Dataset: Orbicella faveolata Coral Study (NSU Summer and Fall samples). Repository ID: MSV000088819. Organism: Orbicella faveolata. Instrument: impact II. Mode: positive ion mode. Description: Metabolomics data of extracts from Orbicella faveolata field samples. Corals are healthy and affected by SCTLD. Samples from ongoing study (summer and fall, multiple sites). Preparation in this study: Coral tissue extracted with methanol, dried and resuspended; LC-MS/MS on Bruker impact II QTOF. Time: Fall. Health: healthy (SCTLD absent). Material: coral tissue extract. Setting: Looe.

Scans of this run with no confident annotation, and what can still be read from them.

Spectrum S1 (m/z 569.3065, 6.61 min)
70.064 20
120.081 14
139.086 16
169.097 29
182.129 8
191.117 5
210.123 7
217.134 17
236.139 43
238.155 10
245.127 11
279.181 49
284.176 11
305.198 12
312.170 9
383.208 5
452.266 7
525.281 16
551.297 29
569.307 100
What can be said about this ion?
Mass differences fit H2O to 551.297. Low-mass fragments fit 120.081 C8H10N+, 70.064 C4H8N+.

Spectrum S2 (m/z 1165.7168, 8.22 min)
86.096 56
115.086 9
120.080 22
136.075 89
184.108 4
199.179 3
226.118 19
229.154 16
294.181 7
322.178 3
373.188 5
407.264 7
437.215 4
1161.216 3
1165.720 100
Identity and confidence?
Low-mass fragments fit 120.080 C8H10N+, 115.086 C5H11N2O+, 86.096 C5H12N+.

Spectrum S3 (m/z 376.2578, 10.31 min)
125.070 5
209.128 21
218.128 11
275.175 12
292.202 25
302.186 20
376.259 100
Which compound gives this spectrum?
Tentatively CC(C)(C)C(=O)Nc1cc(NC(=O)C(C)(C)C)cc(NC(=O)C(C)(C)C)c1 (C21H33N3O3, [M+H]+). Class: Benzene and substituted derivatives.
Chance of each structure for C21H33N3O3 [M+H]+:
  CC(C)(C)C(=O)Nc1cc(NC(=O)C(C)(C)C)cc(NC(=O)C(C)(C)C)c1, p=0.68
  other, p=0.32
Peak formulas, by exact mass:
  376.259 C21H34N3O3+ precursor
  302.186 C17H24N3O2+
  292.202 C16H26N3O2+
  275.175 C16H23N2O2+
  218.128 C12H16N3O+
  209.128 C11H17N2O2+
  125.070 C6H9N2O+

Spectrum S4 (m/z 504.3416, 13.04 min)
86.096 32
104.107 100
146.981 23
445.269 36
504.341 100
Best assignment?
A weak lead: LPC O-16:0, C24H52NO6P, [M+Na]+.
Peak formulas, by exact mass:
  504.341 C24H52NNaO6P+ precursor
  445.269 C21H43NaO6P+
  146.981 C2H5NaO4P+
  104.107 C5H14NO+
  86.096 C5H12N+

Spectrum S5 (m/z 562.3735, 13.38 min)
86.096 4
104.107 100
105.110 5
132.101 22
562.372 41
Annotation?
[M+H]+ of C32H51NO7; a weak lead is LDGCC 22:6, CCC=CCC=CCC=CCC=CCC=CCC=CCCC(=O)OCC(O)COC(OCC[N+](C)(C)C)C(=O)[O-] or something close to it. Class: Glycerolipids.
Chance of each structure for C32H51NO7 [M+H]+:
  LDGCC 22:6, CCC=CCC=CCC=CCC=CCC=CCC=CCCC(=O)OCC(O)COC(OCC[N+](C)(C)C)C(=O)[O-], p=0.66
  CCC=CCC=CCC=CCC=CCC=CCC=CCCC(=O)OC(CO)COC(OCC[N+](C)(C)C)C(=O)[O-] (in silico), p=0.03
  other, p=0.31
Peak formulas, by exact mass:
  562.372 C32H52NO7+ precursor
  132.101 C6H14NO2+
  104.107 C5H14NO+

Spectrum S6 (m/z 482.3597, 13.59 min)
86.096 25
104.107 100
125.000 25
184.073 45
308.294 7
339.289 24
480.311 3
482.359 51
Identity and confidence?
Likely the lipid LPC O-16:0 (C24H52NO6P, [M+H]+).
Peak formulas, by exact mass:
  482.359 C24H53NO6P+ precursor
  339.289 C21H39O3+
  125.000 C2H6O4P+
  104.107 C5H14NO+
  86.096 C5H12N+

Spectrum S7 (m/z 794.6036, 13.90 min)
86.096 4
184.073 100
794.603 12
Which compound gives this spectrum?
Ion C46H85NO7P+, likely [M+H]+ of C46H84NO7P; structure open. A better scan would help confirm this.

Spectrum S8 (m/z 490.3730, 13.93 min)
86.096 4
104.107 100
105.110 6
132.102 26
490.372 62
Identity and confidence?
Likely LDGCC 16:0, CCCCCCCCCCCCCCCC(=O)OCC(O)COC(OCC[N+](C)(C)C)C(=O)[O-] or a close isomer (C26H51NO7, [M+H]+).
Chance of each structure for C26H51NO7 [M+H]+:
  LDGCC 16:0, CCCCCCCCCCCCCCCC(=O)OCC(O)COC(OCC[N+](C)(C)C)C(=O)[O-], p=0.84
  other, p=0.16
Peak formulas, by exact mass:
  490.372 C26H52NO7+ precursor
  132.102 C6H14NO2+
  104.107 C5H14NO+
  86.096 C5H12N+
